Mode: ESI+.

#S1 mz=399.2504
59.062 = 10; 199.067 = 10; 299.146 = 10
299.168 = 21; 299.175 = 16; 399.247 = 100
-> Best ion formula, uncertain: C18H40O7P+. Retention time: 1.7 min.

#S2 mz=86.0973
58.066 = 16 <C3H8N+>; 58.071 = 5; 69.070 = 5 <C5H9+>
69.082 = 5; 86.096 = 100 <C5H12N+ (precursor)>; 86.099 = 47
-> Tentatively Piperidine, C1CCNCC1 (C5H11N, [M+H]+). Estimated probability 0.52. Retention time: 6.0 min.
Chance of each structure for C5H11N [M+H]+: Piperidine, C1CCNCC1, p=0.52 | 2-ethyl-2-methylaziridine, CCC1(C)CN1, p=0.05 | Cyclopentylamine, NC1CCCC1, p=0.05 | other, p=0.38

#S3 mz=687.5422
184.073 = 7 <C5H15NO4P+>; 581.292 = 2; 687.537 = 100 <C38H76N2O6P+ (precursor)>
687.549 = 57 <C38H76N2O6P+ (precursor)>
-> Ion C38H76N2O6P+, likely [M+H]+ of C38H75N2O6P; structure open. Class: Sphingolipids. Estimated probability 0.82. Retention time: 7.0 min.

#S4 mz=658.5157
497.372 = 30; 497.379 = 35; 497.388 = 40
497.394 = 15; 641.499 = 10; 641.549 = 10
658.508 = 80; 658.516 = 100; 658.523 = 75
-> Best ion formula, uncertain: C37H73NO6P+. Another ion of the same compound would help confirm this. Retention time: 7.2 min.

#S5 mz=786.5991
184.074 = 9 <C5H15NO4P+>; 784.149 = 2; 786.596 = 100 <C44H85NO8P+ (precursor)>
-> Best ion formula, uncertain: C44H85NO8P+. Class: Glycerophospholipids. Estimated probability 0.78. Retention time: 11.3 min.

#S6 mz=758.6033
184.071 = 4; 523.520 = 4; 615.470 = 4 <C35H68O6P+>
617.515 = 4; 617.554 = 4 <C40H73O4+>; 636.909 = 4
638.790 = 4; 652.792 = 4; 654.935 = 4
758.599 = 100 <C43H85NO7P+ (precursor)>
-> Best ion formula, uncertain: C43H85NO7P+. Estimated probability 0.63. Retention time: 12.6 min.

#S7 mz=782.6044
337.267 = 3; 446.327 = 3 <C27H44NO4+>; 641.567 = 5
782.594 = 100; 782.605 = 61 <C45H85NO7P+ (precursor)>; 782.613 = 59 <C45H85NO7P+ (precursor)>
-> Best ion formula, uncertain: C45H85NO7P+. Estimated probability 0.63. Retention time: 14.0 min.

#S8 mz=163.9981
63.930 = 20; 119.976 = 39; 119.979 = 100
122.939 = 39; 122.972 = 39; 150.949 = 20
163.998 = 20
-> Reads as inorganic or metal-containing ion. Estimated probability 0.65. Retention time: 16.8 min.

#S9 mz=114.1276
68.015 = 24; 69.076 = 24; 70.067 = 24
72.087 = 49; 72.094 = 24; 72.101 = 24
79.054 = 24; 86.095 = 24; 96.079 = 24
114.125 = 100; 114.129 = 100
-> Best ion formula, uncertain: C7H16N+. Retention time: 16.9 min.

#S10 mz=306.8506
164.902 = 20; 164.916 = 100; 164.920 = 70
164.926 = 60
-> Reads as inorganic or metal-containing ion. Estimated probability 0.65. Retention time: 18.0 min.

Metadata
Organism or sample type: Homo sapiens
Study design: Plasma lipidomics of women with cervical intraepithelial neoplasia grades 1 and 2/3, cervical cancer, and healthy controls. The study asks how plasma lipids change along progression from normal to precancer to cancer.
Preparation in this study: Plasma lipid extraction; UPLC (ACQUITY H-Class) coupled to TripleTOF 5600 mass spectrometer.
Sample: material: plasma; clinical group: healthy control
Project: Comparable plasma lipid changes in patients with high-grade cervical intraepithelial neoplasia and patients with cervical cancer
Tags: Cervical cancer, Lipid metabolism
